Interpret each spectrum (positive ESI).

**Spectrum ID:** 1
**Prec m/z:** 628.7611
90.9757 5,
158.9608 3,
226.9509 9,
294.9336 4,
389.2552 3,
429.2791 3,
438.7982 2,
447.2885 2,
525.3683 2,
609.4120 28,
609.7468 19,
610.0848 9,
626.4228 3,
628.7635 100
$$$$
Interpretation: Likely inorganic or metal-containing ion. A better scan would help confirm this. (p = 0.75). Eluted at 9.4 min.

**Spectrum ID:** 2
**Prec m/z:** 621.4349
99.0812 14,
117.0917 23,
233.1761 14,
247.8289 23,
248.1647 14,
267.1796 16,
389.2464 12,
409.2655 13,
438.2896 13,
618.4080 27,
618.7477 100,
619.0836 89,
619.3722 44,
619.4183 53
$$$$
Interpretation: Fragments with one fitting formula: 117.0917 C6H13O2+, 99.0812 C6H11O+. Eluted at 9.5 min.

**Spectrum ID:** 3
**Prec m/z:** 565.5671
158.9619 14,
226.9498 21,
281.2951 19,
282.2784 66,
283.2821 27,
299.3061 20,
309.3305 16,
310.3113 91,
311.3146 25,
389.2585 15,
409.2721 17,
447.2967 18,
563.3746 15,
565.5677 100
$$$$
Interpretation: Best ion formula, uncertain: C36H73N2O2+. Eluted at 9.0 min.

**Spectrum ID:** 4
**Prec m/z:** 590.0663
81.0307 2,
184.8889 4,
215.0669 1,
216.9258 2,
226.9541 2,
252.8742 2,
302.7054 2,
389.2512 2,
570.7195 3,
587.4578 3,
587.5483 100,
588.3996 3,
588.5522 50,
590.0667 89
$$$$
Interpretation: Likely inorganic or metal-containing ion. A better scan would help confirm this. (p = 0.78). Eluted at 9.1 min.

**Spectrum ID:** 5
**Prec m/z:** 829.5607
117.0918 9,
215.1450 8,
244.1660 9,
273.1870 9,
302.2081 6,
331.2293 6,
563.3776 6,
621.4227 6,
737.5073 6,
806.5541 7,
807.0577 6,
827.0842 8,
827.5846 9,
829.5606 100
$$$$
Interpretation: Unassigned. Eluted at 9.0 min.

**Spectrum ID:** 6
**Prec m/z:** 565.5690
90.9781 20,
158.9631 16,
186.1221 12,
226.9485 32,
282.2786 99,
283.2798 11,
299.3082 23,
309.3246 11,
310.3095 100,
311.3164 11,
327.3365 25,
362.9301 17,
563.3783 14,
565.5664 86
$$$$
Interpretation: [M+H]+ of C36H72N2O2; a weak lead is N-[2-(hexadecanoylamino)ethyl]octadecanamide, CCCCCCCCCCCCCCCCCC(=O)NCCNC(=O)CCCCCCCCCCCCCCC or something close to it. A better scan would help confirm this. (p = 0.62). Eluted at 9.0 min.
Structure candidates for C36H72N2O2 [M+H]+, most likely first: N-[2-(hexadecanoylamino)ethyl]octadecanamide, CCCCCCCCCCCCCCCCCC(=O)NCCNC(=O)CCCCCCCCCCCCCCC (62%); something else (38%)
Peak formulas, by exact mass: m/z 282.2786 C18H36NO+; m/z 309.3246 C20H41N2+; m/z 310.3095 C20H40NO+; m/z 327.3365 C20H43N2O+; m/z 565.5664 precursor

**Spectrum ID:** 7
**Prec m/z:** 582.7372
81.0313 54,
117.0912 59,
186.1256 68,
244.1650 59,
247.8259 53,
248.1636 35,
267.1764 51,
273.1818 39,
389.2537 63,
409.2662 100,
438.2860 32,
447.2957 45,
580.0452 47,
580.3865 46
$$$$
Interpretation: Fragments with one fitting formula: 117.0912 C6H13O2+. Eluted at 9.1 min.

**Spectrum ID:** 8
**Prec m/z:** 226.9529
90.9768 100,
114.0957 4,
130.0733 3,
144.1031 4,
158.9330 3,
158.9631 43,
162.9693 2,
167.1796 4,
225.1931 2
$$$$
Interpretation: Reads as salt cluster ion (C3HO4F3Na3+). (p = 0.97). Eluted at 9.2 min.

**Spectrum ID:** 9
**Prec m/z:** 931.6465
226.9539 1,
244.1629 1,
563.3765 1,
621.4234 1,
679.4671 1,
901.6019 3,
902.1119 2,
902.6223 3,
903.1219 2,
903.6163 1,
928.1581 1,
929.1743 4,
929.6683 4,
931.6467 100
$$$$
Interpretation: Precursor loses C2H4 to 903.6163. Eluted at 9.5 min.

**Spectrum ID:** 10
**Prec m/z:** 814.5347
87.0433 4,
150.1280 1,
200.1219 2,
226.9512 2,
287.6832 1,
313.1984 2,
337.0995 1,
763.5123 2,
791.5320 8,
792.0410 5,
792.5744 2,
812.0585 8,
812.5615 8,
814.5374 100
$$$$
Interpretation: Fragments with one fitting formula: 150.1280 C10H16N+, 87.0433 C4H7O2+. Eluted at 9.0 min.

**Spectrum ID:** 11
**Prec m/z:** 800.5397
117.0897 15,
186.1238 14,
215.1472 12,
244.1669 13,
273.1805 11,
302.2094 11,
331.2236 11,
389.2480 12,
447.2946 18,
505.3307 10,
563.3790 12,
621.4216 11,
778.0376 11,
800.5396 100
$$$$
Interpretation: Best ion formula, uncertain: C43H79NO10P+. A better scan would help confirm this. Eluted at 8.8 min.

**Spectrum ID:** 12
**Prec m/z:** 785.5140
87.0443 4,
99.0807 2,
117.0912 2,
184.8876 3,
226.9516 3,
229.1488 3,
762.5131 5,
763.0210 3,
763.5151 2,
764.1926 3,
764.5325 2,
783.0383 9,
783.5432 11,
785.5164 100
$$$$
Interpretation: Fragments with one fitting formula: 117.0912 C6H13O2+, 99.0807 C6H11O+, 87.0443 C4H7O2+. Eluted at 8.8 min.

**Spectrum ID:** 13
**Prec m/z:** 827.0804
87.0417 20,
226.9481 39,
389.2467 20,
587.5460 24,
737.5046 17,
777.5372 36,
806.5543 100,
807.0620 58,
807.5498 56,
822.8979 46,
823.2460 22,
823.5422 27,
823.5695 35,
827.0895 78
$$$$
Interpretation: Unassigned. Eluted at 9.0 min.

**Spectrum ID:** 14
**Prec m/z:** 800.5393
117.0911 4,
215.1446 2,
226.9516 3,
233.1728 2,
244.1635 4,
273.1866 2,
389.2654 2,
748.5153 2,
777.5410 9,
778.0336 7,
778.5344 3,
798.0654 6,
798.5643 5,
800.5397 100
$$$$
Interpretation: Best ion formula, uncertain: C43H79NO10P+. A better scan would help confirm this. Eluted at 8.8 min.

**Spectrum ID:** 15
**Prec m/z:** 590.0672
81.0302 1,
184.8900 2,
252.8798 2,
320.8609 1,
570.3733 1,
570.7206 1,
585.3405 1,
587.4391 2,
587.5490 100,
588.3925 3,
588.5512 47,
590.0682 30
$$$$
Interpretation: Likely inorganic or metal-containing ion. A better scan would help confirm this. (p = 0.78). Eluted at 9.0 min.

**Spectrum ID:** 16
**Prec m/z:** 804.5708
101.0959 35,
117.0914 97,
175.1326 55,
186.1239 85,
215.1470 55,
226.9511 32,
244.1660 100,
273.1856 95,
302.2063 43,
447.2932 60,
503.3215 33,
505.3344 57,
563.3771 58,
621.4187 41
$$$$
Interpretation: Fragments with one fitting formula: 117.0914 C6H13O2+. Eluted at 8.7 min.

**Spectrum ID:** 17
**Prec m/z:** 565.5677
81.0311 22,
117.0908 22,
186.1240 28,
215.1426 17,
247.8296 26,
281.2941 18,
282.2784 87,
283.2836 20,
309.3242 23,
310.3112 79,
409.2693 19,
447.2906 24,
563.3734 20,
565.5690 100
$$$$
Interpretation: Best ion formula, uncertain: C36H73N2O2+. Eluted at 9.0 min.

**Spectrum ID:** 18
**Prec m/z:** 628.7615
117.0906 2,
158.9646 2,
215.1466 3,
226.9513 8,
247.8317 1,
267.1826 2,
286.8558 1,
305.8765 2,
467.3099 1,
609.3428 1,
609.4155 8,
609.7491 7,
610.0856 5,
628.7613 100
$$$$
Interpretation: Likely inorganic or metal-containing ion. A better scan would help confirm this. (p = 0.77). Eluted at 9.4 min.

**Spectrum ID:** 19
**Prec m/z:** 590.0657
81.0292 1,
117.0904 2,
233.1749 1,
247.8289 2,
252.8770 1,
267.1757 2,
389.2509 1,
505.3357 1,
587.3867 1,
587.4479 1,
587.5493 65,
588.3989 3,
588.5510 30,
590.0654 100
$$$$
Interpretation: Likely inorganic or metal-containing ion. A better scan would help confirm this. (p = 0.78). Eluted at 9.1 min.

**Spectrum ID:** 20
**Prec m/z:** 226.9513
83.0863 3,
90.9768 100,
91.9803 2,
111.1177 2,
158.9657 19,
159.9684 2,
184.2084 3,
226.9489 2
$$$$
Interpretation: Reads as salt cluster ion (C3HO4F3Na3+). (p = 0.97). Eluted at 9.2 min.

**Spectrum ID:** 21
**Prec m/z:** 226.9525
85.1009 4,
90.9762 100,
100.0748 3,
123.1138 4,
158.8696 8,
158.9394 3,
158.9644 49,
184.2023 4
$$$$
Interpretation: Reads as salt cluster ion (C3HO4F3Na3+). (p = 0.97). Eluted at 9.0 min.

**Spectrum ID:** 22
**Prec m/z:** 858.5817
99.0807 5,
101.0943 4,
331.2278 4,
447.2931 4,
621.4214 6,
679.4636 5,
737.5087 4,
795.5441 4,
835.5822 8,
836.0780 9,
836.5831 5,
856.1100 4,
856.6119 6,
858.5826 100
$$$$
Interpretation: Fragments with one fitting formula: 99.0807 C6H11O+. Eluted at 9.2 min.

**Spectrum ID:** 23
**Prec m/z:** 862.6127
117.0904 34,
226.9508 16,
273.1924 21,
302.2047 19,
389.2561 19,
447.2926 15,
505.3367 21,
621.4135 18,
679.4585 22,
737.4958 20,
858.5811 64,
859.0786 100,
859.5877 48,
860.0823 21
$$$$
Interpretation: No annotation. Eluted at 9.1 min.

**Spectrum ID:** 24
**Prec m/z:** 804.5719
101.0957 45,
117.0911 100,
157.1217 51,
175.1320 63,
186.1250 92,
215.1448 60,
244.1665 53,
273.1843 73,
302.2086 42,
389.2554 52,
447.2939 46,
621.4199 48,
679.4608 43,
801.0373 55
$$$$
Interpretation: Fragments with one fitting formula: 117.0911 C6H13O2+. Eluted at 8.8 min.

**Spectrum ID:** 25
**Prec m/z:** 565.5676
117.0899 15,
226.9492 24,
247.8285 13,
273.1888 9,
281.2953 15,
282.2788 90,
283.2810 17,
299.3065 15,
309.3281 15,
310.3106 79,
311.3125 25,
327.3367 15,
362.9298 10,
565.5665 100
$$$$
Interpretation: Best ion formula, uncertain: C36H73N2O2+. (p = 0.83). Eluted at 9.0 min.
Structure candidates for C36H72N2O2 [M+H]+, most likely first: N-[2-(hexadecanoylamino)ethyl]octadecanamide, CCCCCCCCCCCCCCCCCC(=O)NCCNC(=O)CCCCCCCCCCCCCCC (21%); N-[4-(hexadecanoylamino)butyl]hexadecanamide, CCCCCCCCCCCCCCCC(=O)NCCCCNC(=O)CCCCCCCCCCCCCCC (9%); something else (70%)
Peak formulas, by exact mass: m/z 117.0899 C6H13O2+; m/z 281.2953 C18H37N2+; m/z 282.2788 C18H36NO+; m/z 299.3065 C18H39N2O+; m/z 310.3106 C20H40NO+; m/z 327.3367 C20H43N2O+; m/z 565.5665 precursor

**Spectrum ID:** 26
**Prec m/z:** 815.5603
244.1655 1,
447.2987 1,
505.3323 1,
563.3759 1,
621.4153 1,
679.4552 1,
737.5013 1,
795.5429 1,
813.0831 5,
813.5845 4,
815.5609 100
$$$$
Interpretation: Best ion formula, uncertain: C42H82NNaO10P+. What was isolated is the M+1 isotope of that ion. Eluted at 8.8 min.

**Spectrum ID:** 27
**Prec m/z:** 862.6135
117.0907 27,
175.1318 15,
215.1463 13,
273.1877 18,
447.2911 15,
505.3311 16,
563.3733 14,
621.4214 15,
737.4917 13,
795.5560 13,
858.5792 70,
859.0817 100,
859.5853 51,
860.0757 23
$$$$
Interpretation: Unassigned. Eluted at 9.1 min.

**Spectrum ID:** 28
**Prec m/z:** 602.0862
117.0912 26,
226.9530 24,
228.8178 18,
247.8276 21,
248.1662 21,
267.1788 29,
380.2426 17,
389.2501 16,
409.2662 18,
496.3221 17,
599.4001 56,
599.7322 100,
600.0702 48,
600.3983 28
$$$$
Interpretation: Fragments with one fitting formula: 117.0912 C6H13O2+. Eluted at 9.3 min.

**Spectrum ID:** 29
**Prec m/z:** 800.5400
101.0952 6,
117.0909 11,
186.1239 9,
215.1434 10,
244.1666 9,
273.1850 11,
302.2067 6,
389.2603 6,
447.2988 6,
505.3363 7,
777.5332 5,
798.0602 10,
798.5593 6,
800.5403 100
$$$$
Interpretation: Best ion formula, uncertain: C43H79NO10P+. A better scan would help confirm this. (p = 0.72). Eluted at 8.8 min.
Peak formulas, by exact mass: m/z 101.0952 C6H13O+; m/z 117.0909 C6H13O2+; m/z 215.1434 C15H19O+; m/z 273.1850 C18H25O2+; m/z 447.2988 C26H41NO5+•; m/z 800.5403 precursor

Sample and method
Species: Homo sapiens
Mass spectrometer: maXis
Preparation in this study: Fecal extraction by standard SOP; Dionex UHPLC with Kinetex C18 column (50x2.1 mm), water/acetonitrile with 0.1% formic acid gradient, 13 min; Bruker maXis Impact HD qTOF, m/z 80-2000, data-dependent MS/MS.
Material: feces
Study: Danone fermentation study
Accession: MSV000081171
